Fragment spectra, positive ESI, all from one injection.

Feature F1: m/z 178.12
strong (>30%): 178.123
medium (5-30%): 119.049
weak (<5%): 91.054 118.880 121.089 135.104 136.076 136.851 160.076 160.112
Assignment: Formula: undetermined. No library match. Retention time: 39 s.

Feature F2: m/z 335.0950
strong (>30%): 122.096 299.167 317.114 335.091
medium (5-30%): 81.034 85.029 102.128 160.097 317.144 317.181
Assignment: Fragments with one fitting formula: 160.097 C7H14NO3+, 122.096 C8H12N+, 102.128 C6H16N+, 85.029 C4H5O2+, 81.034 C5H5O+. Formula: undetermined. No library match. Retention time: 39 s.

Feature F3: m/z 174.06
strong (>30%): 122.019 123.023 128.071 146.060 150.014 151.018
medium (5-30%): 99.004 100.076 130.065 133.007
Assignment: Fragments with one fitting formula: 128.071 C6H10NO2+, 100.076 C5H10NO+. Formula: undetermined. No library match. Retention time: 59 s.

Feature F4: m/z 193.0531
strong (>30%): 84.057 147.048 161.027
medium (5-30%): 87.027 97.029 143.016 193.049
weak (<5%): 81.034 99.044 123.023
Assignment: Formula: undetermined. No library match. Retention time: 63 s.

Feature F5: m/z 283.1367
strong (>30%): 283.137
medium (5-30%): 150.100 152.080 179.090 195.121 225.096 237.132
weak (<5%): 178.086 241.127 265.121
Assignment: Formula: undetermined. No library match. Retention time: 119 s.

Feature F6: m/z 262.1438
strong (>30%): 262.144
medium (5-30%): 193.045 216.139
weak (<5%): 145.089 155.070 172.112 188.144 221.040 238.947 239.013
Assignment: Fragments with one fitting formula: 172.112 C12H14N+, 155.070 C8H11O3+. Formula: undetermined. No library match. Retention time: 124 s.

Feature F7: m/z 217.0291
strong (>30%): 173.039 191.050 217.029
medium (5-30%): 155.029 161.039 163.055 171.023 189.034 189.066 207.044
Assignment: Formula: undetermined. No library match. Retention time: 137 s.

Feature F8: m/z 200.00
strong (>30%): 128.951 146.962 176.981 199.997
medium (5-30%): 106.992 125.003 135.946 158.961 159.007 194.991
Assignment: Reads as inorganic or metal-containing ion. Retention time: 145 s.

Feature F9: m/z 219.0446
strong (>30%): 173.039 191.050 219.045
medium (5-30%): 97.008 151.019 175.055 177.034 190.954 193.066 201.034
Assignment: Formula: undetermined. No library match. Retention time: 147 s.

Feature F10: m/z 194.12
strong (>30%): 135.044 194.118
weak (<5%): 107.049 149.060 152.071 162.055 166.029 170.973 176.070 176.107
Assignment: Formula: undetermined. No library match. Retention time: 166 s.

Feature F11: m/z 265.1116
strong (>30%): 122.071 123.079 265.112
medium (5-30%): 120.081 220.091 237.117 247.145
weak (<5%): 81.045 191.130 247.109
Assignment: Fragments with one fitting formula: 122.071 C6H8N3+, 120.081 C8H10N+, 81.045 C4H5N2+. Possible markers: 120.081 (phenylalanine immonium). Formula: undetermined. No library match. Retention time: 177 s.

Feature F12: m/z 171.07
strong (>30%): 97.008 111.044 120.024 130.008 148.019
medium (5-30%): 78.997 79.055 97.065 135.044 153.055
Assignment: Fragments with one fitting formula: 97.065 C6H9O+, 79.055 C6H7+. Formula: undetermined. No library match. Retention time: 188 s.

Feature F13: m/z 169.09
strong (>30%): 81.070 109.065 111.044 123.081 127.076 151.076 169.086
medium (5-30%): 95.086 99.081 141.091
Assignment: Formula: undetermined. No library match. Retention time: 213 s.

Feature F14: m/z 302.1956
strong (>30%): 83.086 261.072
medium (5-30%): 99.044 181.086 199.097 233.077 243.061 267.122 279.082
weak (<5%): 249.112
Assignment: Fragments with one fitting formula: 99.044 C5H7O2+, 83.086 C6H11+. Formula: undetermined. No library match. Retention time: 217 s.

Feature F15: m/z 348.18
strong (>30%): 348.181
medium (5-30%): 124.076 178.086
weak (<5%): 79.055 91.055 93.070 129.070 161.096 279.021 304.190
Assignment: Fragments with one fitting formula: 124.076 C7H10NO+, 93.070 C7H9+, 79.055 C6H7+. Formula: undetermined. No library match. Retention time: 224 s.

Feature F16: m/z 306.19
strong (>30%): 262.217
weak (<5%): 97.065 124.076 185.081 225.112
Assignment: Formula: undetermined. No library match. Retention time: 227 s.

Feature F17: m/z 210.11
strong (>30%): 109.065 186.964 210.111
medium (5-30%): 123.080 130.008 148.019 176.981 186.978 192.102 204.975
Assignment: Formula: undetermined. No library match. Retention time: 243 s.

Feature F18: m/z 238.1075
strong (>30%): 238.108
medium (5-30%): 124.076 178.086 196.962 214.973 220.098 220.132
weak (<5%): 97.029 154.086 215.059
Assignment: Fragments with one fitting formula: 124.076 C7H10NO+, 97.029 C5H5O2+. Formula: undetermined. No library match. Retention time: 250 s.

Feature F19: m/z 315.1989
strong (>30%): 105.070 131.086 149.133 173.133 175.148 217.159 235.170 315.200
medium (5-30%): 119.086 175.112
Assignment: Fragments with one fitting formula: 149.133 C11H17+, 105.070 C8H9+. Formula: undetermined. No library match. Retention time: 250 s.

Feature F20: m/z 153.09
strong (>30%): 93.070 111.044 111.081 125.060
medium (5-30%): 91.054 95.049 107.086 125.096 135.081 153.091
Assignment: Fragments with one fitting formula: 135.081 C9H11O+, 125.096 C8H13O+, 125.060 C7H9O2+, 111.081 C7H11O+, 111.044 C6H7O2+, 107.086 C8H11+, 95.049 C6H7O+, 93.070 C7H9+, 91.054 C7H7+. Formula: undetermined. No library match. Retention time: 253 s.

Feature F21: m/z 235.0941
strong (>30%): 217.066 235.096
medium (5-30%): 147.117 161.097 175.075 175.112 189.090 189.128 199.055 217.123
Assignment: Formula: undetermined. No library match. Retention time: 259 s.

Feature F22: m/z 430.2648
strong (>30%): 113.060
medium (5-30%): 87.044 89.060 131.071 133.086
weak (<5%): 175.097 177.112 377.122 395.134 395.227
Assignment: Fragments with one fitting formula: 133.086 C6H13O3+, 131.071 C6H11O3+, 113.060 C6H9O2+, 89.060 C4H9O2+, 87.044 C4H7O2+. Possible markers: 89.060 (polyethylene glycol unit). Formula: undetermined. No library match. Retention time: 261 s.

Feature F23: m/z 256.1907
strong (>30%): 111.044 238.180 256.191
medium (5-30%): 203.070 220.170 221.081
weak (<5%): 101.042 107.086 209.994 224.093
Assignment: Fragments with one fitting formula: 111.044 C6H7O2+. Formula: undetermined. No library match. Retention time: 262 s.

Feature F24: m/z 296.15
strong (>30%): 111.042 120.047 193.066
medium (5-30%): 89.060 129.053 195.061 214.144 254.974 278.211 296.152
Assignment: Fragments with one fitting formula: 89.060 C4H9O2+. Possible markers: 89.060 (polyethylene glycol unit). Formula: undetermined. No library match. Retention time: 265 s.

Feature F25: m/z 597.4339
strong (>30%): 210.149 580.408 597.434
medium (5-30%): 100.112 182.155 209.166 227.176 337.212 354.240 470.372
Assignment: Fragments with one fitting formula: 100.112 C6H14N+. Formula: undetermined. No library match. Retention time: 268 s.

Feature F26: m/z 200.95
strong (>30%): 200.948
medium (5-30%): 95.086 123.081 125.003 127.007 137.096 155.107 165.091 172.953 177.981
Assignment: Formula: undetermined. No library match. Retention time: 270 s.

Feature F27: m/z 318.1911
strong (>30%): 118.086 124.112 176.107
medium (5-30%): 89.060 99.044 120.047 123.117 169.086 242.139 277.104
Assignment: Fragments with one fitting formula: 124.112 C8H14N+, 123.117 C9H15+, 118.086 C5H12NO2+, 99.044 C5H7O2+, 89.060 C4H9O2+. Formula: undetermined. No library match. Retention time: 272 s.

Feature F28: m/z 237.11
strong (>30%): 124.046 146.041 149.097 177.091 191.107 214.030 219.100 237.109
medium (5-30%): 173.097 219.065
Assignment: Formula: undetermined. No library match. Retention time: 274 s.

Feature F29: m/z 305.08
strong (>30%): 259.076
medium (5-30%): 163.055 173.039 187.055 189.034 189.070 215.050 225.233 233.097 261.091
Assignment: Reads as metal adduct ion. Retention time: 278 s.

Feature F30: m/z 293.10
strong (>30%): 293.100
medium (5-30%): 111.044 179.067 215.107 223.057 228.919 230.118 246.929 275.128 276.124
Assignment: Fragments with one fitting formula: 111.044 C6H7O2+. Formula: undetermined. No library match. Retention time: 288 s.

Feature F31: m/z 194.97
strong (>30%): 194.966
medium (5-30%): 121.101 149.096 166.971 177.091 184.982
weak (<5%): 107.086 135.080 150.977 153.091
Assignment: Formula: undetermined. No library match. Retention time: 289 s.

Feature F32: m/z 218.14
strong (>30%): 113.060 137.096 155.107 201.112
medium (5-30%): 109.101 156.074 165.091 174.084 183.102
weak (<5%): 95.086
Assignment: Fragments with one fitting formula: 155.107 C9H15O2+, 113.060 C6H9O2+, 109.101 C8H13+. Formula: undetermined. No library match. Retention time: 291 s.

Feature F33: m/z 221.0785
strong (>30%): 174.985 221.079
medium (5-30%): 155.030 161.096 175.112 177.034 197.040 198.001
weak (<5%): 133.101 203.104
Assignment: Formula: undetermined. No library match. Retention time: 298 s.

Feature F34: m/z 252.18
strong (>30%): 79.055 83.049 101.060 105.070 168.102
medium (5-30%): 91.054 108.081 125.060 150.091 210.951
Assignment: Fragments with one fitting formula: 108.081 C7H10N+, 105.070 C8H9+, 91.054 C7H7+, 79.055 C6H7+. Possible markers: 91.054 (benzyl or tropylium). Formula: undetermined. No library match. Retention time: 304 s.

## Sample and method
MS platform: Q-Exactive
Preparation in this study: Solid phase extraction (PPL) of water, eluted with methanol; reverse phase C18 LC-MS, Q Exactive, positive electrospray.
Run type: medium control
Extract: filtered (DOM)
Material: culture dissolved organic matter
Title: Pseudonitzschia Metabolomes
Tags: Pseudonitzschia, DOM, Non-targted metabolomics
